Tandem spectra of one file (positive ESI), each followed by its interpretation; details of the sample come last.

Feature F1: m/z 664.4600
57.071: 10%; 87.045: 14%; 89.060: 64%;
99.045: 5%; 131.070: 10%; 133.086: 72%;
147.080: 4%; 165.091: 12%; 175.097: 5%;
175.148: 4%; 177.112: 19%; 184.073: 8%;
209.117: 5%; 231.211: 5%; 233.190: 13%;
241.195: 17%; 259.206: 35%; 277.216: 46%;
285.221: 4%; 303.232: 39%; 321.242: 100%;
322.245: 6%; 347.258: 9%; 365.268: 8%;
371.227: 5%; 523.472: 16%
[M+NH4]+ of C34H62O11; a weak lead is CCCCCCCCc1ccc(OCCOCCOCCOCCOCCOCCOCCOCCOCCOCCO)cc1 or something close to it. Retention time: 47.7 min.
Peak assignments: 57.071 C4H9+ | 87.045 C4H7O2+ | 89.060 C4H9O2+ | 99.045 C5H7O2+ | 131.070 C6H11O3+ | 133.086 C6H13O3+ | 147.080 C10H11O+ | 165.091 C10H13O2+ | 175.097 C8H15O4+ | 175.148 C13H19+ | 177.112 C8H17O4+ | 209.117 C12H17O3+ | 231.211 C17H27+ | 233.190 C16H25O+ | 241.195 C18H25+ | 259.206 C18H27O+ | 277.216 C18H29O2+ | 285.221 C20H29O+ | 303.232 C20H31O2+ | 321.242 C20H33O3+ | 523.472 C33H63O4+ loss of CH3NO7
Chance of each structure for C34H62O11 [M+NH4]+: CCCCCCCCc1ccc(OCCOCCOCCOCCOCCOCCOCCOCCOCCOCCO)cc1: 8% | Oxtoxynol-10, CC(C)(C)CC(C)(C)c1ccc(OCCOCCOCCOCCOCCOCCOCCOCCOCCOCCO)cc1: 7% | not listed: 85%

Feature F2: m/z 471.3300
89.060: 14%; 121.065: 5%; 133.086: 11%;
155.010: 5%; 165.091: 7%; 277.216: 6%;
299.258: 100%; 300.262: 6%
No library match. Ranked ion formulas (unconfirmed): C26H47O7+ (score 0.18, explains 83%). By mass alone: 133.086 C6H13O3+, 89.060 C4H9O2+. Retention time: 47.7 min.

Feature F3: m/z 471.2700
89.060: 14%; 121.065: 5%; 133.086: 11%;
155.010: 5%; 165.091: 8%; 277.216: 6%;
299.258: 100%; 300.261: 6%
The ion is C21H44O9P+. Retention time: 47.7 min.

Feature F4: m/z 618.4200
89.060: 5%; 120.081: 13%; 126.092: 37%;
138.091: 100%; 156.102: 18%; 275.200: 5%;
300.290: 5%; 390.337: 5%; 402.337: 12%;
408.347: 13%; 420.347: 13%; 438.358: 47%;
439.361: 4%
Probably HexCer 26:2;O4, C32H59NO10, as [M+H]+. Retention time: 47.7 min.
Peak assignments: 89.060 C4H9O2+ | 120.081 C8H10N+ | 126.092 C7H12NO+ | 138.091 C8H12NO+ | 156.102 C8H14NO2+ | 275.200 C18H27O2+ | 300.290 C18H38NO2+ | 390.337 C25H44NO2+ | 408.347 C25H46NO3+ | 420.347 C26H46NO3+ loss of C6H14O7 | 438.358 C26H48NO4+ loss of C6H12O6

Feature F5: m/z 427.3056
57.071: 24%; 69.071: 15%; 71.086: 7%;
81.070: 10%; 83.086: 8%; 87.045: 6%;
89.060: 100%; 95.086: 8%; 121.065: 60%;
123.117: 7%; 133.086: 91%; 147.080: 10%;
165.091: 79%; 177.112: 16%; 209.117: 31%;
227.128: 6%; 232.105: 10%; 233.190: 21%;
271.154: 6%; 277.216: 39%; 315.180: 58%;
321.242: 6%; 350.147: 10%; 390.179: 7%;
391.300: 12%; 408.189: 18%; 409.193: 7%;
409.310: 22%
Tentatively CC(C)(C)CC(C)(C)c1ccc(OCCOCCOCCOCCOCCO)cc1 (C24H42O6, [M+H]+). Class: Benzene and substituted derivatives. Retention time: 47.8 min.
Peak assignments: 57.071 C4H9+ | 69.071 C5H9+ | 71.086 C5H11+ | 81.070 C6H9+ | 83.086 C6H11+ | 87.045 C4H7O2+ | 95.086 C7H11+ | 121.065 C8H9O+ | 123.117 C9H15+ | 147.080 C10H11O+ | 165.091 C10H13O2+ | 209.117 C12H17O3+ | 227.128 C12H19O4+ | 233.190 C16H25O+ loss of C8H18O5 | 271.154 C14H23O5+ loss of C10H20O | 277.216 C18H29O2+ loss of C6H14O4 | 315.180 C16H27O6+ loss of C8H16 | 321.242 C20H33O3+ loss of C4H10O3
Chance of each structure for C24H42O6 [M+H]+: CC(C)(C)CC(C)(C)c1ccc(OCCOCCOCCOCCOCCO)cc1: 67% | not listed: 33%

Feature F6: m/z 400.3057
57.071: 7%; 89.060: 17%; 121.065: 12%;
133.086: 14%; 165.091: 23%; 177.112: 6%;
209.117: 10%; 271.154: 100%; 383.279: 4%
The ion is C22H42NO5+. Retention time: 47.8 min.

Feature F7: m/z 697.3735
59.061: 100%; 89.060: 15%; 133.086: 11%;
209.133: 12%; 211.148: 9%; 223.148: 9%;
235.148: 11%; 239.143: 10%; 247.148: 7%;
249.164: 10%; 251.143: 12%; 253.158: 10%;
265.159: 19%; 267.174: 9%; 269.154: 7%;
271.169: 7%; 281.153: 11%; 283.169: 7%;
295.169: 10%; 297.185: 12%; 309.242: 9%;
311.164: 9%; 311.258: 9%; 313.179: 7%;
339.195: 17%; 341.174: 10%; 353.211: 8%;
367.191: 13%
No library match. No formula scored well. By mass alone: 133.086 C6H13O3+, 89.060 C4H9O2+. Retention time: 47.9 min.

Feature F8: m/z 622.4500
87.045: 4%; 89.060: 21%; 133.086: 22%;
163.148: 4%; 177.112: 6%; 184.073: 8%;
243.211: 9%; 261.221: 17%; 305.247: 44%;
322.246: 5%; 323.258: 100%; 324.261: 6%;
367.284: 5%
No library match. No formula scored well. By mass alone: 133.086 C6H13O3+, 89.060 C4H9O2+. Retention time: 47.9 min.

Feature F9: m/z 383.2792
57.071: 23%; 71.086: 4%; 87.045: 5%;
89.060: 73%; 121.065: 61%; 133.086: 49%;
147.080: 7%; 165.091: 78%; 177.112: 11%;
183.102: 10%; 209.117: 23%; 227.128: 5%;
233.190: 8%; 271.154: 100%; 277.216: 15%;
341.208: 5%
[M+H]+ of C22H38O5, probably Triton X-45(n=4), CC(C)(C)CC(C)(C)c1ccc(OCCOCCOCCOCCO)cc1. Class: Benzene and substituted derivatives. Retention time: 48.0 min.
Peak assignments: 57.071 C4H9+ from *C(C)(C)C | 71.086 C5H11+ from *CC(C)(C)C | 87.045 C4H7O2+ | 121.065 C8H9O+ | 147.080 C10H11O+ | 165.091 C10H13O2+ | 183.102 C10H15O3+ | 209.117 C12H17O3+ loss of C10H22O2 | 227.128 C12H19O4+ loss of C10H20O | 233.190 C16H25O+ from *CCOc1ccc(C(C)(C)CC(C)(C)C)cc1 | 271.154 C14H23O5+ from *c1ccc(OCCOCCOCCOCCO)cc1 | 277.216 C18H29O2+ from *CCOCCOc1ccc(C(C)(C)CC(C)(C)C)cc1
Chance of each structure for C22H38O5 [M+H]+: Triton X-45(n=4), CC(C)(C)CC(C)(C)c1ccc(OCCOCCOCCOCCO)cc1: 77% | not listed: 23%

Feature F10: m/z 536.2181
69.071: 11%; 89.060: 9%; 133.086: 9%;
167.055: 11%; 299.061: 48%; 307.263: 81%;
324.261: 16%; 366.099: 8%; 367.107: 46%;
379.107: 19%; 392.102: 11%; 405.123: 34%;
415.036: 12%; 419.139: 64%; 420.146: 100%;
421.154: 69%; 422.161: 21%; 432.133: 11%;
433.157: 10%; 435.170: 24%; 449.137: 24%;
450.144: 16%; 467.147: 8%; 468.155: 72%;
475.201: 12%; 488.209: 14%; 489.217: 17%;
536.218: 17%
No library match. No formula scored well. By mass alone: 133.086 C6H13O3+, 89.060 C4H9O2+, 69.071 C5H9+. Retention time: 48.0 min.

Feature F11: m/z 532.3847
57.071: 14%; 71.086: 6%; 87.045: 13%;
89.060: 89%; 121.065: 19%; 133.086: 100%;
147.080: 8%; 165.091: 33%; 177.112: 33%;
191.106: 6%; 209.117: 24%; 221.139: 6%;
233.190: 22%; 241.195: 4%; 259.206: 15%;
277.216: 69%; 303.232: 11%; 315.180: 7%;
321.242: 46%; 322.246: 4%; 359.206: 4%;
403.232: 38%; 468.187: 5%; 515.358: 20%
[M+NH4]+ of C28H50O8, probably CC(C)(C)CC(C)(C)c1ccc(OCCOCCOCCOCCOCCOCCOCCO)cc1. Class: Benzene and substituted derivatives. Retention time: 48.1 min.
Peak assignments: 57.071 C4H9+ from *C(C)(C)C | 71.086 C5H11+ from *CC(C)(C)C | 87.045 C4H7O2+ | 121.065 C8H9O+ | 147.080 C10H11O+ | 165.091 C10H13O2+ | 191.106 C12H15O2+ | 209.117 C12H17O3+ | 233.190 C16H25O+ from *CCOc1ccc(C(C)(C)CC(C)(C)C)cc1 | 241.195 C18H25+ | 259.206 C18H27O+ | 277.216 C18H29O2+ from *CCOCCOc1ccc(C(C)(C)CC(C)(C)C)cc1 | 315.180 C16H27O6+ | 403.232 C20H35O8+ from *c1ccc(OCCOCCOCCOCCOCCOCCOCCO)cc1 | 515.358 C28H51O8+ loss of NH3
Chance of each structure for C28H50O8 [M+NH4]+: CC(C)(C)CC(C)(C)c1ccc(OCCOCCOCCOCCOCCOCCOCCO)cc1: 78% | not listed: 22%

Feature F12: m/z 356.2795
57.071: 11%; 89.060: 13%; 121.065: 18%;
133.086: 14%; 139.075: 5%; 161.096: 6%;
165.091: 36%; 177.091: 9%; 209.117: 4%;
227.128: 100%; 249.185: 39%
Tentatively CC(C)(C)CC(C)(C)c1ccc(OCCOCCOCCO)cc1 (C20H34O4, [M+NH4]+). Retention time: 48.1 min.
Peak assignments: 57.071 C4H9+ | 121.065 C8H9O+ | 139.075 C8H11O2+ | 161.096 C11H13O+ loss of C9H25NO3 | 165.091 C10H13O2+ loss of C10H25NO2 | 177.091 C11H13O2+ loss of C9H25NO2 | 227.128 C12H19O4+ loss of C8H19N
Chance of each structure for C20H34O4 [M+NH4]+: CC(C)(C)CC(C)(C)c1ccc(OCCOCCOCCO)cc1: 61% | CCCCCC(C)(C)c1ccc(OCCOCCOCCO)cc1: 6% | not listed: 33%

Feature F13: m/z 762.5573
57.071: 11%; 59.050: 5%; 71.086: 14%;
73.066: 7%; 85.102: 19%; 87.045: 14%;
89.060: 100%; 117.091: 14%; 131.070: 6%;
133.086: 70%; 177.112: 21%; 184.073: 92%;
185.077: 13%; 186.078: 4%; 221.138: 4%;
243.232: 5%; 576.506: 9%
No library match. No formula scored well. By mass alone: 133.086 C6H13O3+, 131.070 C6H11O3+, 117.091 C6H13O2+, 89.060 C4H9O2+, 87.045 C4H7O2+, 85.102 C6H13+, 73.066 C4H9O+, 71.086 C5H11+, 59.050 C3H7O+. Retention time: 48.1 min.

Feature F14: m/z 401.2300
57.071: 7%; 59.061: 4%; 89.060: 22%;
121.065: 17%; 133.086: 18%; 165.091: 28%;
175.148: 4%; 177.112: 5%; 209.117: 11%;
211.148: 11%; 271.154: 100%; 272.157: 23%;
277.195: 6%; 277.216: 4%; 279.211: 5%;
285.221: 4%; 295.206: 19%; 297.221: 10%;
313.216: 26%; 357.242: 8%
Likely formula C24H32O5 ([M+H]+, ion C24H33O5+). Class: Steroids and steroid derivatives. Retention time: 48.1 min.
Peak assignments: 57.071 C4H9+ | 121.065 C8H9O+ | 165.091 C10H13O2+ | 175.148 C13H19+ | 209.117 C12H17O3+ loss of C12H16O2 | 211.148 C16H19+ loss of C8H14O5 | 271.154 C14H23O5+ loss of C10H10 | 277.195 C21H25+ loss of C3H8O5 | 277.216 C18H29O2+ loss of C6H4O3 | 279.211 C21H27+ loss of C3H6O5 | 285.221 C20H29O+ loss of C4H4O4 | 295.206 C21H27O+ loss of C3H6O4 | 297.221 C21H29O+ loss of C3H4O4 | 313.216 C21H29O2+ loss of C3H4O3 | 357.242 C23H33O3+ loss of CO2

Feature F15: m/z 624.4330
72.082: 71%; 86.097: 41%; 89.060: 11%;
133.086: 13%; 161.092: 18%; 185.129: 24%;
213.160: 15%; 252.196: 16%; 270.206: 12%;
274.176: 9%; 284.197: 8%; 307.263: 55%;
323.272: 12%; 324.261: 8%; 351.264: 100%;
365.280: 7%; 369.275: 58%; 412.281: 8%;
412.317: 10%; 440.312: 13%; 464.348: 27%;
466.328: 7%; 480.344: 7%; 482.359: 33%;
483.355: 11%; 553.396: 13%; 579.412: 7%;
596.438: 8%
[M+H]+ of C32H57N5O7; a weak lead is emericellamide F, CCCCCCCCC(C)C1CC(=O)NCC(=O)NC(C(C)C)C(=O)NC(CC(C)C)C(=O)NC(C)C(=O)NC(C)C(=O)O1 or something close to it. Class: Peptidomimetics. Retention time: 48.1 min.
Peak assignments: 72.082 C4H10N+ | 86.097 C5H12N+ | 161.092 C6H13N2O3+ | 185.129 C9H17N2O2+ | 213.160 C11H21N2O2+ | 252.196 C15H26NO2+ | 270.206 C15H28NO3+ | 274.176 C12H24N3O4+ | 284.197 C14H26N3O3+ | 307.263 C20H35O2+ | 324.261 C13H34N5O4+ | 369.275 C20H37N2O4+ | 412.281 C21H38N3O5+ | 412.317 C22H42N3O4+ | 440.312 C23H42N3O5+ loss of C9H16N2O2 | 464.348 C26H46N3O4+ loss of C6H12N2O3 | 466.328 C25H44N3O5+ loss of C7H14N2O2 | 480.344 C26H46N3O5+ loss of C6H12N2O2 | 482.359 C26H48N3O5+ loss of C6H10N2O2 | 483.355 C25H47N4O5+ loss of C7H11NO2 | 553.396 C29H53N4O6+ loss of C3H5NO | 579.412 C31H55N4O6+ loss of CH3NO | 596.438 C31H58N5O6+ loss of CO
Chance of each structure for C32H57N5O7 [M+H]+: emericellamide F, CCCCCCCCC(C)C1CC(=O)NCC(=O)NC(C(C)C)C(=O)NC(CC(C)C)C(=O)NC(C)C(=O)NC(C)C(=O)O1: 24% | emericellamide E, CCCCCCCCCC1OC(=O)C(C)NC(=O)C(C)NC(=O)C(CC(C)C)NC(=O)C(C(C)C)NC(=O)CNC(=O)C1C: 11% | not listed: 65%

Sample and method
Organism or sample type: Aspergillus nidulans
Instrument: Q Exactive
Preparation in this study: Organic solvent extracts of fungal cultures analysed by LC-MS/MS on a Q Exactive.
Genotype: wild type
Strain: FGSC A4
Extract: organic solvent extract
Project: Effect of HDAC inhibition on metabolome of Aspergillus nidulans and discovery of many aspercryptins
Tags: HDAC inhibition, natural products, Secondary Metabolites, aspercryptin, fellutamide
Repository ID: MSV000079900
